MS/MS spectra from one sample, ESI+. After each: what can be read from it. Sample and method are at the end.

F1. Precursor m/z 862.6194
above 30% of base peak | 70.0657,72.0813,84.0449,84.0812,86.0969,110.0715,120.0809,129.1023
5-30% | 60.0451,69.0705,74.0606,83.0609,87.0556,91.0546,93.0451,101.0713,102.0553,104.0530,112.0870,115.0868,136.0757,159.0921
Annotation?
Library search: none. No formula scored well. By mass alone: 159.0921 C10H11N2+, 120.0809 C8H10N+, 115.0868 C5H11N2O+, 112.0870 C5H10N3+, 110.0715 C5H8N3+, 102.0553 C4H8NO2+, 101.0713 C4H9N2O+, 93.0451 C5H5N2+, 91.0546 C7H7+, 87.0556 C3H7N2O+, 86.0969 C5H12N+, 84.0812 C5H10N+, 84.0449 C4H6NO+, 83.0609 C4H7N2+, 74.0606 C3H8NO+, 72.0813 C4H10N+, 70.0657 C4H8N+, 69.0705 C5H9+, 60.0451 C2H6NO+. Elutes at 5.9 min.

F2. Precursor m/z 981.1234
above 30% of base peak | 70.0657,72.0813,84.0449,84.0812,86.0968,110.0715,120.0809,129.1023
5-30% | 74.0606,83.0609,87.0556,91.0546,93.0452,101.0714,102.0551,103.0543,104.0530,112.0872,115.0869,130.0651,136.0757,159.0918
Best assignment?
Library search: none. No formula scored well. By mass alone: 159.0918 C10H11N2+, 130.0651 C9H8N+, 120.0809 C8H10N+, 115.0869 C5H11N2O+, 112.0872 C5H10N3+, 110.0715 C5H8N3+, 103.0543 C8H7+, 102.0551 C4H8NO2+, 101.0714 C4H9N2O+, 93.0452 C5H5N2+, 91.0546 C7H7+, 87.0556 C3H7N2O+, 86.0968 C5H12N+, 84.0812 C5H10N+, 84.0449 C4H6NO+, 83.0609 C4H7N2+, 74.0606 C3H8NO+, 72.0813 C4H10N+, 70.0657 C4H8N+. Elutes at 5.9 min.

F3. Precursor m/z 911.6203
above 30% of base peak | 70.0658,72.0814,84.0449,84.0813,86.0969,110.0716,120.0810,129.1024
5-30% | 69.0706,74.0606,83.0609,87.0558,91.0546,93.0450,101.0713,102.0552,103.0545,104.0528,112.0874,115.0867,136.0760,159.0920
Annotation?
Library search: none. No formula scored well. By mass alone: 159.0920 C10H11N2+, 120.0810 C8H10N+, 115.0867 C5H11N2O+, 110.0716 C5H8N3+, 103.0545 C8H7+, 102.0552 C4H8NO2+, 101.0713 C4H9N2O+, 93.0450 C5H5N2+, 91.0546 C7H7+, 87.0558 C3H7N2O+, 86.0969 C5H12N+, 84.0813 C5H10N+, 84.0449 C4H6NO+, 83.0609 C4H7N2+, 74.0606 C3H8NO+, 72.0814 C4H10N+, 70.0658 C4H8N+, 69.0706 C5H9+. Elutes at 6.0 min.

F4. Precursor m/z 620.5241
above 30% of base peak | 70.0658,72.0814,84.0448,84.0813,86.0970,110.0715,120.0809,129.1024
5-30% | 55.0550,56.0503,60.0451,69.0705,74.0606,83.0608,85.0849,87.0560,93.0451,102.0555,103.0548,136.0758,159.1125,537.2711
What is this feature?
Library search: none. No formula scored well. By mass alone: 120.0809 C8H10N+, 110.0715 C5H8N3+, 103.0548 C8H7+, 102.0555 C4H8NO2+, 93.0451 C5H5N2+, 87.0560 C3H7N2O+, 86.0970 C5H12N+, 84.0813 C5H10N+, 84.0448 C4H6NO+, 83.0608 C4H7N2+, 74.0606 C3H8NO+, 72.0814 C4H10N+, 70.0658 C4H8N+, 69.0705 C5H9+, 60.0451 C2H6NO+, 56.0503 C3H6N+, 55.0550 C4H7+. Elutes at 6.0 min.

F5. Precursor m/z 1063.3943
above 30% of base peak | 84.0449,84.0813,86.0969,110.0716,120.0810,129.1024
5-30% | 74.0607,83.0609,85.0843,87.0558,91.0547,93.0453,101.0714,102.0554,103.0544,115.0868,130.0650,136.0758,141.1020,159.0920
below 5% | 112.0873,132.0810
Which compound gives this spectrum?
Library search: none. No formula scored well. By mass alone: 159.0920 C10H11N2+, 130.0650 C9H8N+, 120.0810 C8H10N+, 115.0868 C5H11N2O+, 110.0716 C5H8N3+, 103.0544 C8H7+, 102.0554 C4H8NO2+, 101.0714 C4H9N2O+, 93.0453 C5H5N2+, 91.0547 C7H7+, 87.0558 C3H7N2O+, 86.0969 C5H12N+, 84.0813 C5H10N+, 84.0449 C4H6NO+, 83.0609 C4H7N2+, 74.0607 C3H8NO+. Elutes at 6.0 min.

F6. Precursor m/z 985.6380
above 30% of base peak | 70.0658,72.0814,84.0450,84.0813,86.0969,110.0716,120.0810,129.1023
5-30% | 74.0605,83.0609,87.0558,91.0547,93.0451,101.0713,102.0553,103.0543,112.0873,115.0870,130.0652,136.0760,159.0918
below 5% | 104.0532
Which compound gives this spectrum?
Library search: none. No formula scored well. By mass alone: 159.0918 C10H11N2+, 130.0652 C9H8N+, 120.0810 C8H10N+, 115.0870 C5H11N2O+, 112.0873 C5H10N3+, 110.0716 C5H8N3+, 103.0543 C8H7+, 102.0553 C4H8NO2+, 101.0713 C4H9N2O+, 93.0451 C5H5N2+, 91.0547 C7H7+, 87.0558 C3H7N2O+, 86.0969 C5H12N+, 84.0813 C5H10N+, 84.0450 C4H6NO+, 83.0609 C4H7N2+, 74.0605 C3H8NO+, 72.0814 C4H10N+, 70.0658 C4H8N+. Elutes at 6.0 min.

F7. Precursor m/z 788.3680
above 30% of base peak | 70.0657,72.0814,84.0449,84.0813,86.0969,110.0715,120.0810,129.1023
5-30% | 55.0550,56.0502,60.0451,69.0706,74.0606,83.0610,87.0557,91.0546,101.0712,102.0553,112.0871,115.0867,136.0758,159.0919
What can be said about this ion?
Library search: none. No formula scored well. By mass alone: 159.0919 C10H11N2+, 120.0810 C8H10N+, 115.0867 C5H11N2O+, 112.0871 C5H10N3+, 110.0715 C5H8N3+, 102.0553 C4H8NO2+, 101.0712 C4H9N2O+, 91.0546 C7H7+, 87.0557 C3H7N2O+, 86.0969 C5H12N+, 84.0813 C5H10N+, 84.0449 C4H6NO+, 83.0610 C4H7N2+, 74.0606 C3H8NO+, 72.0814 C4H10N+, 70.0657 C4H8N+, 69.0706 C5H9+, 60.0451 C2H6NO+, 56.0502 C3H6N+, 55.0550 C4H7+. Elutes at 6.0 min.

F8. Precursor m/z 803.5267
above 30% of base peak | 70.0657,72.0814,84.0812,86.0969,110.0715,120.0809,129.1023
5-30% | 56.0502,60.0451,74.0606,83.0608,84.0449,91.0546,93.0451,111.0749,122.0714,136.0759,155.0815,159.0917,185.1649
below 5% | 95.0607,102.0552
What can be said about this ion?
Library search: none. No formula scored well. By mass alone: 159.0917 C10H11N2+, 122.0714 C6H8N3+, 120.0809 C8H10N+, 110.0715 C5H8N3+, 93.0451 C5H5N2+, 91.0546 C7H7+, 86.0969 C5H12N+, 84.0812 C5H10N+, 84.0449 C4H6NO+, 83.0608 C4H7N2+, 74.0606 C3H8NO+, 72.0814 C4H10N+, 70.0657 C4H8N+, 60.0451 C2H6NO+, 56.0502 C3H6N+. Elutes at 6.0 min.

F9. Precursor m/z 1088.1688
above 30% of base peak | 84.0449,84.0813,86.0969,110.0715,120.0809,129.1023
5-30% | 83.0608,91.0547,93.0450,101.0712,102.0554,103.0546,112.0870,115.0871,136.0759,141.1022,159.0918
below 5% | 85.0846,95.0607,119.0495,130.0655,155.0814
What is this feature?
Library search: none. No formula scored well. By mass alone: 159.0918 C10H11N2+, 120.0809 C8H10N+, 115.0871 C5H11N2O+, 112.0870 C5H10N3+, 110.0715 C5H8N3+, 103.0546 C8H7+, 102.0554 C4H8NO2+, 101.0712 C4H9N2O+, 93.0450 C5H5N2+, 91.0547 C7H7+, 86.0969 C5H12N+, 84.0813 C5H10N+, 84.0449 C4H6NO+, 83.0608 C4H7N2+. Elutes at 6.1 min.

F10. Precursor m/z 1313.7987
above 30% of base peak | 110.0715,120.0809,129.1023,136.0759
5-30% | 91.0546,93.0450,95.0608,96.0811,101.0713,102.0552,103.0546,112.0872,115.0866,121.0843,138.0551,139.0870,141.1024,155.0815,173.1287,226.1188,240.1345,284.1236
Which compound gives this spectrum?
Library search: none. No formula scored well. By mass alone: 139.0870 C7H11N2O+, 120.0809 C8H10N+, 115.0866 C5H11N2O+, 112.0872 C5H10N3+, 110.0715 C5H8N3+, 103.0546 C8H7+, 102.0552 C4H8NO2+, 101.0713 C4H9N2O+, 96.0811 C6H10N+, 95.0608 C5H7N2+, 93.0450 C5H5N2+, 91.0546 C7H7+. Elutes at 6.1 min.

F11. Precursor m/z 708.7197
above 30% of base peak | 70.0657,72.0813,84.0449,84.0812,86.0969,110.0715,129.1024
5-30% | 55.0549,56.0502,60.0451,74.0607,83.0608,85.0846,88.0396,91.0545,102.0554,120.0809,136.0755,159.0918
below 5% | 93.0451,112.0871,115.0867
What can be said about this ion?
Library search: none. Candidate ion formulas, none certain: C46H94NO3+ 0.63. If C46H94NO3+: assigned ions: 91.0545 C7H7+, 55.0549 C4H7+. Elutes at 6.1 min.

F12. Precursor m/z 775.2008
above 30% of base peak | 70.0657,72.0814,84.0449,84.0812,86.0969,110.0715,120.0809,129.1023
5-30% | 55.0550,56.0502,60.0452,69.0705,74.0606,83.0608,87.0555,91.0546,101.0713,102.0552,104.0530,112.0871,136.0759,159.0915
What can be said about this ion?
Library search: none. No formula scored well. By mass alone: 159.0915 C10H11N2+, 120.0809 C8H10N+, 112.0871 C5H10N3+, 110.0715 C5H8N3+, 102.0552 C4H8NO2+, 101.0713 C4H9N2O+, 91.0546 C7H7+, 87.0555 C3H7N2O+, 86.0969 C5H12N+, 84.0812 C5H10N+, 84.0449 C4H6NO+, 83.0608 C4H7N2+, 74.0606 C3H8NO+, 72.0814 C4H10N+, 70.0657 C4H8N+, 69.0705 C5H9+, 60.0452 C2H6NO+, 56.0502 C3H6N+, 55.0550 C4H7+. Elutes at 6.1 min.

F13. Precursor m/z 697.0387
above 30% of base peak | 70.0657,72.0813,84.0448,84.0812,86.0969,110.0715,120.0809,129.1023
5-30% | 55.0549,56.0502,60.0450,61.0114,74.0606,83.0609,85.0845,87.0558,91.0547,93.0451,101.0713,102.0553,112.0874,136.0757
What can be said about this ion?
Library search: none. No formula scored well. By mass alone: 120.0809 C8H10N+, 110.0715 C5H8N3+, 102.0553 C4H8NO2+, 101.0713 C4H9N2O+, 93.0451 C5H5N2+, 91.0547 C7H7+, 87.0558 C3H7N2O+, 86.0969 C5H12N+, 84.0812 C5H10N+, 84.0448 C4H6NO+, 83.0609 C4H7N2+, 74.0606 C3H8NO+, 72.0813 C4H10N+, 70.0657 C4H8N+, 60.0450 C2H6NO+, 56.0502 C3H6N+, 55.0549 C4H7+. Elutes at 6.1 min.

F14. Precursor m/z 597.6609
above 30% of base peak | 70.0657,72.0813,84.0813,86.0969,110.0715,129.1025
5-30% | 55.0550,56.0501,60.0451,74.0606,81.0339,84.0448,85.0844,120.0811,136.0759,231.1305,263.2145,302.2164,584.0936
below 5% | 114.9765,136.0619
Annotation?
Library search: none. No formula scored well. By mass alone: 120.0811 C8H10N+, 110.0715 C5H8N3+, 86.0969 C5H12N+, 84.0813 C5H10N+, 84.0448 C4H6NO+, 81.0339 C5H5O+, 74.0606 C3H8NO+, 72.0813 C4H10N+, 70.0657 C4H8N+, 60.0451 C2H6NO+, 56.0501 C3H6N+, 55.0550 C4H7+. Elutes at 6.1 min.

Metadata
Source: Golden Syrian hamster
Mass spectrometer: Q Exactive Plus
Preparation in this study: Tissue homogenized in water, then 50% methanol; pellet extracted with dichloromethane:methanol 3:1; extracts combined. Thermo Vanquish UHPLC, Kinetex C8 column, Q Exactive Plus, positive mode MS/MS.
Health: infected with Leishmania donovani
Treatment: no antibiotics
Material: spleen
Method: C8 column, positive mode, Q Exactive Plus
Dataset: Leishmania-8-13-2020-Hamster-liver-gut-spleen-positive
